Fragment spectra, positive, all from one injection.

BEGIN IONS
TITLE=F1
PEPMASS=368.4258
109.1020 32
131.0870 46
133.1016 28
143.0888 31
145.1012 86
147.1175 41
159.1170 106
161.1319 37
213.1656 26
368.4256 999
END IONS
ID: Tentative formulas, best first: C25H54N+ 0.58. Small ions: 159.1170 C12H15+, 145.1012 C11H13+, 131.0870 C10H11+. Elutes at 522 s.

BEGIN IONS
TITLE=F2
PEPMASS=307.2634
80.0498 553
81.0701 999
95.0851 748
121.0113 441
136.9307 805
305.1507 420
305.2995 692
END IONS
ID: Assigned ions: 95.0851 C7H11+, 81.0701 C6H9+. Best ion formula, uncertain: C20H35O2+. Elutes at 430 s.

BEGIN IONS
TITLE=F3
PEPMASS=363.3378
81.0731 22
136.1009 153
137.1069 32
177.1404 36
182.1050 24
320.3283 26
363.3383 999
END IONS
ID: Tentative formulas, best first: C23H43N2O+ 0.27. Elutes at 456 s.

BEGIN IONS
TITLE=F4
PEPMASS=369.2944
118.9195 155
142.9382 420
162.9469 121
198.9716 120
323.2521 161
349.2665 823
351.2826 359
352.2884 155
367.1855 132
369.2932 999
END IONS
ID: Neutral losses: H2O to 351.2826, C2H6O to 323.2521. Elutes at 450 s.

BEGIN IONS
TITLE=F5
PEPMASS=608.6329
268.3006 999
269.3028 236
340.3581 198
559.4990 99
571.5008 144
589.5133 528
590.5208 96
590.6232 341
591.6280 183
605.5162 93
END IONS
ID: C40H82NO2+; most likely C40H81NO2 as [M+H]+. No structure assigned. A better scan would help confirm this. (p = 0.79). Elutes at 693 s.
Candidates for C40H81NO2 [M+H]+, with the chance of each: N-[(2S,3R)-3-hydroxyoctadecan-2-yl]docosanamide, CCCCCCCCCCCCCCCCCCCCCC(=O)NC(C)C(O)CCCCCCCCCCCCCCC, p=0.30; not listed, p=0.70

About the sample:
Organism or sample type: Homo sapiens
Acquired on: maXis
Run details: extract: methanol; time: time point 3; material: saliva
Dataset: SEED - Saliva Metabolomics
Accession: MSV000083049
